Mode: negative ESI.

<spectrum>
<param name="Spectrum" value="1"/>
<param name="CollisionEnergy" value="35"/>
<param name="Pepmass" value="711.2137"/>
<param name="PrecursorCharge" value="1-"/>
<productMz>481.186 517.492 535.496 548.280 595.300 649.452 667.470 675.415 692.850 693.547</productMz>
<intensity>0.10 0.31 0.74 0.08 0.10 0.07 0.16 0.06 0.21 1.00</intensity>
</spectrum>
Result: Best ion formula, uncertain: C32H39O18-. Some main peaks are unassigned, so the spectrum may be mixed. RT 43.4 min.

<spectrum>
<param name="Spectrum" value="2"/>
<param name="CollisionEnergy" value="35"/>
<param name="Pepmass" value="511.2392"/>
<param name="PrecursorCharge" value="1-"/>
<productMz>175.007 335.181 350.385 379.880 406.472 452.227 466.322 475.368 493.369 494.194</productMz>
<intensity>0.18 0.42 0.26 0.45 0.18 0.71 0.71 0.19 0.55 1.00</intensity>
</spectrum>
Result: Ion formula C22H39O13-; adduct and structure open. This scan alone may not settle the call. Some main peaks are unassigned, so the spectrum may be mixed. RT 42.4 min.

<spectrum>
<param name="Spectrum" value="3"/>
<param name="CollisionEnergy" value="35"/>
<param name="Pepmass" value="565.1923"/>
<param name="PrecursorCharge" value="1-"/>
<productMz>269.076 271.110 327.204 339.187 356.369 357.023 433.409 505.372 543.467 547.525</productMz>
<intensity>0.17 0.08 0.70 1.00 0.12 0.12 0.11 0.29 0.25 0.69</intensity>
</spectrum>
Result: Best ion formula, uncertain: C27H33O13-. This scan alone may not settle the call. Some main peaks are unassigned, so the spectrum may be mixed. RT 42.7 min.

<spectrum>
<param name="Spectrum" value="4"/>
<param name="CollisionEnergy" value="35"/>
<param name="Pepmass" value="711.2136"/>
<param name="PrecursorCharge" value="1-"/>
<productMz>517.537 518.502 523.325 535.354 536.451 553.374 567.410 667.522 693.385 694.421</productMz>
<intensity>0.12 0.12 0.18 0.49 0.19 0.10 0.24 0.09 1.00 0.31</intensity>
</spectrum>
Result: Best ion formula, uncertain: C32H39O18-. Some main peaks are unassigned, so the spectrum may be mixed. RT 43.5 min.

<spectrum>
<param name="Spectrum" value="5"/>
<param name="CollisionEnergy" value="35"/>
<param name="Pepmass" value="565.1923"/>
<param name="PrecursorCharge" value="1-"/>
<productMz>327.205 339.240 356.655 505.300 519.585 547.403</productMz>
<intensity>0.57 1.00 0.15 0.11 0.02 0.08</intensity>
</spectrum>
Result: Best ion formula, uncertain: C27H33O13-. This scan alone may not settle the call. Some main peaks are unassigned, so the spectrum may be mixed. RT 42.8 min.

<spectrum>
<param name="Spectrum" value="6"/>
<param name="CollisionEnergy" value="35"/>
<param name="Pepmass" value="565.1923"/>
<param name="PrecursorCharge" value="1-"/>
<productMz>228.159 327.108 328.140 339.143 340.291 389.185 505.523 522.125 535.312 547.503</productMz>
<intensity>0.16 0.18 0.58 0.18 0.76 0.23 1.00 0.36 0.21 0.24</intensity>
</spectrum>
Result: Best ion formula, uncertain: C27H33O13-. This scan alone may not settle the call. Some main peaks are unassigned, so the spectrum may be mixed. RT 42.8 min.

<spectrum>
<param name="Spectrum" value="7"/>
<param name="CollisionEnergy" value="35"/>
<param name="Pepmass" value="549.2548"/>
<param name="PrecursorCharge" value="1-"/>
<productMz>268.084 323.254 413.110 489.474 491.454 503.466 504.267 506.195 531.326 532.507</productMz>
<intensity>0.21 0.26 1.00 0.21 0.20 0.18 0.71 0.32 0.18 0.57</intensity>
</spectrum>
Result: Best ion formula, uncertain: C25H41O13-. This scan alone may not settle the call. Some main peaks are unassigned, so the spectrum may be mixed. RT 43.0 min.

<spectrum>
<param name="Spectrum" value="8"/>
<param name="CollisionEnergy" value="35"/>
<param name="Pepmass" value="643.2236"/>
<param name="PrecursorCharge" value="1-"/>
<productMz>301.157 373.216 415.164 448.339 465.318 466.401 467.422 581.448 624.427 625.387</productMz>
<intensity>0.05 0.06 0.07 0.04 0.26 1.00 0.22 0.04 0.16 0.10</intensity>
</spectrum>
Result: Best ion formula, uncertain: C29H39O16-. Some main peaks are unassigned, so the spectrum may be mixed. RT 43.1 min.

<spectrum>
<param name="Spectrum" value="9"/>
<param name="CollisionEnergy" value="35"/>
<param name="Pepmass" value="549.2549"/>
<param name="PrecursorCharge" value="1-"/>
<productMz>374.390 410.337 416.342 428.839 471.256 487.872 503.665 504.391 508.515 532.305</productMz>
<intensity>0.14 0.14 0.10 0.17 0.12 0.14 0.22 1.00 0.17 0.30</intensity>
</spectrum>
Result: Best ion formula, uncertain: C25H41O13-. This scan alone may not settle the call. Some main peaks are unassigned, so the spectrum may be mixed. RT 42.9 min.

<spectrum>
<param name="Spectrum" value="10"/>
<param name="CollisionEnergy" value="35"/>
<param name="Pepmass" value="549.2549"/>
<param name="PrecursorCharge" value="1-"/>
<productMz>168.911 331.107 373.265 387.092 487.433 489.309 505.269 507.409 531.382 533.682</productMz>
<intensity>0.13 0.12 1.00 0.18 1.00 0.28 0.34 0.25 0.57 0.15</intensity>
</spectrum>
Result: Best ion formula, uncertain: C25H41O13-. This scan alone may not settle the call. Some main peaks are unassigned, so the spectrum may be mixed. RT 42.8 min.

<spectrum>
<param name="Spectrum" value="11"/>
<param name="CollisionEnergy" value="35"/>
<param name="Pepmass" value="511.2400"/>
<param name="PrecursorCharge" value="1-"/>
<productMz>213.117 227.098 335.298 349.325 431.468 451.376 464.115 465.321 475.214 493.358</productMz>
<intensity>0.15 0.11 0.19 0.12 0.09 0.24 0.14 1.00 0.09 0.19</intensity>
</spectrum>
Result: Best ion formula, uncertain: C22H39O13-. This scan alone may not settle the call. Some main peaks are unassigned, so the spectrum may be mixed. RT 43.0 min.

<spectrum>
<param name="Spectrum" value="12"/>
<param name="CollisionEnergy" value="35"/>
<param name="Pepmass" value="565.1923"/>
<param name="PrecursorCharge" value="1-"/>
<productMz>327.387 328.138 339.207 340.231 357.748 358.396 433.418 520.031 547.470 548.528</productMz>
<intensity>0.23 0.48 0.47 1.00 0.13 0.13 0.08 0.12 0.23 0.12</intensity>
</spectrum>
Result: Best ion formula, uncertain: C27H33O13-. This scan alone may not settle the call. Some main peaks are unassigned, so the spectrum may be mixed. RT 42.8 min.

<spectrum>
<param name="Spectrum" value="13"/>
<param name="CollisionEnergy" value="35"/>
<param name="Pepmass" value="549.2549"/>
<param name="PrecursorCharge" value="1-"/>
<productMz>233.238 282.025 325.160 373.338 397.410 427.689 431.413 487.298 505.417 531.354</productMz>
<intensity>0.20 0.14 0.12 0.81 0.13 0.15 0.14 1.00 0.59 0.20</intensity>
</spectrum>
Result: Best ion formula, uncertain: C25H41O13-. This scan alone may not settle the call. Some main peaks are unassigned, so the spectrum may be mixed. RT 42.9 min.

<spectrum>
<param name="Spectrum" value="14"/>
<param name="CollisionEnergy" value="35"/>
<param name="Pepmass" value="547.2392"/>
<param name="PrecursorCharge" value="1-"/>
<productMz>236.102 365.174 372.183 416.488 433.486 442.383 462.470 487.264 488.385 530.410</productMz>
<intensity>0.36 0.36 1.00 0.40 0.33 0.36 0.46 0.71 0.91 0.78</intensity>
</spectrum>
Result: Ion formula C25H39O13-; adduct and structure open. This scan alone may not settle the call. Some main peaks are unassigned, so the spectrum may be mixed. RT 43.6 min.

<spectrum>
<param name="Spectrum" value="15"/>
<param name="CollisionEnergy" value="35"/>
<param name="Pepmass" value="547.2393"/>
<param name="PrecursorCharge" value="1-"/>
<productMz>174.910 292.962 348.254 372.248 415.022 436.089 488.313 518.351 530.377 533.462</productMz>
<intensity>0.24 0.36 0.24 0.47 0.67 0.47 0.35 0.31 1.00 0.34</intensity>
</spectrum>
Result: Ion formula C25H39O13-; adduct and structure open. This scan alone may not settle the call. Some main peaks are unassigned, so the spectrum may be mixed. RT 43.5 min.

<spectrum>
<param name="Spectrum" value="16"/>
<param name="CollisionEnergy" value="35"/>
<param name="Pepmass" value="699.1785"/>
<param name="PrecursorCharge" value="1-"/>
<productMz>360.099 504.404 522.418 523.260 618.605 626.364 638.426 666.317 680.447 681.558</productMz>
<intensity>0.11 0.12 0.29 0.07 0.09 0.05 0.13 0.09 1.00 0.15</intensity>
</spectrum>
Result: Best ion formula, uncertain: C30H35O19-. Some main peaks are unassigned, so the spectrum may be mixed. RT 43.7 min.

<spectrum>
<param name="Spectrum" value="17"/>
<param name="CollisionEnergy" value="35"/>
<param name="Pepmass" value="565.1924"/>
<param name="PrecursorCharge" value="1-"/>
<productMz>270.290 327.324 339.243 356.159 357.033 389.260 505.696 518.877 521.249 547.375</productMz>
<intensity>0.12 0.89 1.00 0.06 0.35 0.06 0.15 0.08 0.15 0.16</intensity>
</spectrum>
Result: Best ion formula, uncertain: C27H33O13-. This scan alone may not settle the call. Some main peaks are unassigned, so the spectrum may be mixed. RT 42.7 min.

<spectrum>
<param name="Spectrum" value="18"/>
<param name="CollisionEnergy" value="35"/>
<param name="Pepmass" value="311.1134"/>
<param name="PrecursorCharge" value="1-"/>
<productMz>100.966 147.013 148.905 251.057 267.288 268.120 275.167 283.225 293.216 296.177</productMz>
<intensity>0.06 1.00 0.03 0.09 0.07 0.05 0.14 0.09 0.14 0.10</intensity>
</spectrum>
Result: Best ion formula, uncertain: C15H19O7-. Some main peaks are unassigned, so the spectrum may be mixed. RT 43.4 min.

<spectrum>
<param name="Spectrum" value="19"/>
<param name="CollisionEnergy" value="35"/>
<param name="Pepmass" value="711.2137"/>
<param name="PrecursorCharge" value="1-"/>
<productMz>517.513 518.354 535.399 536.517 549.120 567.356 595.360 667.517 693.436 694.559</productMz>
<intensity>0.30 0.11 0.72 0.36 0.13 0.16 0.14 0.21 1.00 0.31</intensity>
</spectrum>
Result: Best ion formula, uncertain: C32H39O18-. Some main peaks are unassigned, so the spectrum may be mixed. RT 43.5 min.

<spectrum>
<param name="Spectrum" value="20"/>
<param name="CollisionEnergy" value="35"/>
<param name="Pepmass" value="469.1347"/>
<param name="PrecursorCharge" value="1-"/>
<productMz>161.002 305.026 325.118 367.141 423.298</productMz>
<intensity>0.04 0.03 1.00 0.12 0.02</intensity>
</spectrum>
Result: Best ion formula, uncertain: C21H25O12-. This scan alone may not settle the call. Some main peaks are unassigned, so the spectrum may be mixed. RT 42.8 min.

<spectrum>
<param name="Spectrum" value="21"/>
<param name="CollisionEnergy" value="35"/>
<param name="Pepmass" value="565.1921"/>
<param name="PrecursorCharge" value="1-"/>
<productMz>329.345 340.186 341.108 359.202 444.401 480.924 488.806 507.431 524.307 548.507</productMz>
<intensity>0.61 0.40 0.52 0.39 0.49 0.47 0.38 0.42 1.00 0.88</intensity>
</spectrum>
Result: Best ion formula, uncertain: C27H33O13-. Some main peaks are unassigned, so the spectrum may be mixed. RT 43.1 min.

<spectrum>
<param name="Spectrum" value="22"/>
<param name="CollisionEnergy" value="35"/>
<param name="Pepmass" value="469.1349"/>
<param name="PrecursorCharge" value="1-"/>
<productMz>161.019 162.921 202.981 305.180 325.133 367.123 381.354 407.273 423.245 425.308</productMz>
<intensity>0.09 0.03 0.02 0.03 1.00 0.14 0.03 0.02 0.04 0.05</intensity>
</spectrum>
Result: Best ion formula, uncertain: C21H25O12-. This scan alone may not settle the call. Some main peaks are unassigned, so the spectrum may be mixed. RT 42.8 min.

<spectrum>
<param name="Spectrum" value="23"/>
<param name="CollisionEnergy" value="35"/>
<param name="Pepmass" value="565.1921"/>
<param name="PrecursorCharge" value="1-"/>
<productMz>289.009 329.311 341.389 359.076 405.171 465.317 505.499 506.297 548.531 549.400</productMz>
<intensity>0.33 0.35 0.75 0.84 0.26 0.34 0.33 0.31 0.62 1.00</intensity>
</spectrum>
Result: Best ion formula, uncertain: C27H33O13-. Some main peaks are unassigned, so the spectrum may be mixed. RT 42.9 min.

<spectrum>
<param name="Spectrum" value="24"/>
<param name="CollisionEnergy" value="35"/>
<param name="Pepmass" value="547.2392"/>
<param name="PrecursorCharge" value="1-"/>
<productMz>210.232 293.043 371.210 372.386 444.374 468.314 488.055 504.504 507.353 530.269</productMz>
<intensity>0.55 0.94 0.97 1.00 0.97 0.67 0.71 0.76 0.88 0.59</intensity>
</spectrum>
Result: Ion formula C25H39O13-; adduct and structure open. This scan alone may not settle the call. Some main peaks are unassigned, so the spectrum may be mixed. RT 43.5 min.

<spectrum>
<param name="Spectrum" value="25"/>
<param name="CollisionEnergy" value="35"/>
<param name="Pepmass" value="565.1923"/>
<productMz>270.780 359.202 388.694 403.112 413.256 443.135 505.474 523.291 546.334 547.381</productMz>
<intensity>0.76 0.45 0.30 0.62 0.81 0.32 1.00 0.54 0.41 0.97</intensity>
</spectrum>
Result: Best ion formula, uncertain: C27H33O13-. Some main peaks are unassigned, so the spectrum may be mixed. RT 43.3 min.

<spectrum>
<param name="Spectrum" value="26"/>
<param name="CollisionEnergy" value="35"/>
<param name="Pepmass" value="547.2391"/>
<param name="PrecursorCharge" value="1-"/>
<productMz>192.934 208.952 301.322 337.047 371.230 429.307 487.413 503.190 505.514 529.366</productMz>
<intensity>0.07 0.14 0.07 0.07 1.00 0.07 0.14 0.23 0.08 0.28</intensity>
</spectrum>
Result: Ion formula C25H39O13-; adduct and structure open. This scan alone may not settle the call. RT 43.5 min.

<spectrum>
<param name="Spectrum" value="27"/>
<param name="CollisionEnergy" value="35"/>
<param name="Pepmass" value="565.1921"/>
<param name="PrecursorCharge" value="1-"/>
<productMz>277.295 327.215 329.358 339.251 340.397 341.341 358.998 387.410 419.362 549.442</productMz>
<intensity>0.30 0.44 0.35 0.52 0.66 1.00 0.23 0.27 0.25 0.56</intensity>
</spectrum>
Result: Best ion formula, uncertain: C27H33O13-. Some main peaks are unassigned, so the spectrum may be mixed. RT 43.0 min.

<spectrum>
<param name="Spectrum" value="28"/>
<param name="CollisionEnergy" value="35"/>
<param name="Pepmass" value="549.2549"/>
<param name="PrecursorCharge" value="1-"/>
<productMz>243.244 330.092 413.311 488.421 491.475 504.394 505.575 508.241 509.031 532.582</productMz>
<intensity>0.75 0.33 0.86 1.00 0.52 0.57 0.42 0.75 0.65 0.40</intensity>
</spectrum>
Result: Best ion formula, uncertain: C25H41O13-. This scan alone may not settle the call. Some main peaks are unassigned, so the spectrum may be mixed. RT 42.9 min.

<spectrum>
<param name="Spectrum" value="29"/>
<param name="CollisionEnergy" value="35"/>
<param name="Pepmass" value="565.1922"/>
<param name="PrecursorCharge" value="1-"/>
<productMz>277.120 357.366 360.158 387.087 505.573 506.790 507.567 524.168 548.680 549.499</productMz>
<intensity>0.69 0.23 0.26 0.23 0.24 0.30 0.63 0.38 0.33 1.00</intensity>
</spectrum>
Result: Ion formula C27H33O13-; adduct and structure open. This scan alone may not settle the call. Some main peaks are unassigned, so the spectrum may be mixed. RT 43.1 min.

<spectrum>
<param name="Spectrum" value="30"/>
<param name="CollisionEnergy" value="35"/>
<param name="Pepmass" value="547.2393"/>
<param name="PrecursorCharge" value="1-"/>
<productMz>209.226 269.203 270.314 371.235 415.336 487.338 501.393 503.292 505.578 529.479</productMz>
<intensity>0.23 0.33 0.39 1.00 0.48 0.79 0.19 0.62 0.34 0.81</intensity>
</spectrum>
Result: Ion formula C25H39O13-; adduct and structure open. This scan alone may not settle the call. Some main peaks are unassigned, so the spectrum may be mixed. RT 43.4 min.

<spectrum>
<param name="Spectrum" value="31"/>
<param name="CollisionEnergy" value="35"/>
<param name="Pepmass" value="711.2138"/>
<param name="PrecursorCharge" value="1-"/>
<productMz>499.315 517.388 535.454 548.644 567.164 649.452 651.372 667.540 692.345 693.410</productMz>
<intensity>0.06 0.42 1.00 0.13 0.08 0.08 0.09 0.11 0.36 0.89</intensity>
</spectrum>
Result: Best ion formula, uncertain: C32H39O18-. Some main peaks are unassigned, so the spectrum may be mixed. RT 43.4 min.

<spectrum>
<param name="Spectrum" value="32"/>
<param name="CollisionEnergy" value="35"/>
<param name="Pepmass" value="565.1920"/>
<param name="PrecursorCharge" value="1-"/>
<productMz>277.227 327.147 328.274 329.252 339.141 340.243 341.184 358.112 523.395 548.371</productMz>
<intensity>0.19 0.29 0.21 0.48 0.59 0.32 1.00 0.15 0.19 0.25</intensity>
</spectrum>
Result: Ion formula C27H33O13-; adduct and structure open. This scan alone may not settle the call. RT 43.0 min.

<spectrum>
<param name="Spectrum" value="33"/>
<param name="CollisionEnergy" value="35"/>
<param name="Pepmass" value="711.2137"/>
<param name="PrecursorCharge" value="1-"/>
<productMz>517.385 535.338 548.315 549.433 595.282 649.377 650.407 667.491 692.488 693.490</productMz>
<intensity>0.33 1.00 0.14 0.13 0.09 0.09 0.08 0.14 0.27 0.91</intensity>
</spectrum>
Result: Best ion formula, uncertain: C32H39O18-. This scan alone may not settle the call. Some main peaks are unassigned, so the spectrum may be mixed. RT 43.4 min.

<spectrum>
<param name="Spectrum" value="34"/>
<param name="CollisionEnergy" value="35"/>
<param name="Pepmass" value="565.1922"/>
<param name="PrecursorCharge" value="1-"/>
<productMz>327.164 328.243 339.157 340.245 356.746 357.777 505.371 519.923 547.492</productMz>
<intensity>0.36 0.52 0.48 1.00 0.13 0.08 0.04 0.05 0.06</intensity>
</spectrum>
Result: Best ion formula, uncertain: C27H33O13-. This scan alone may not settle the call. RT 42.8 min.

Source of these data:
Listed for the study as a whole: Petroselinum crispum, blank sample
Acquired on: LTQ-FT (Thermo Fisher Scientific)
This injection: organism: Petroselinum crispum; tissue: shoot; cultivar: Paramount
Data set: LC-MS analysis of parsley
Accession: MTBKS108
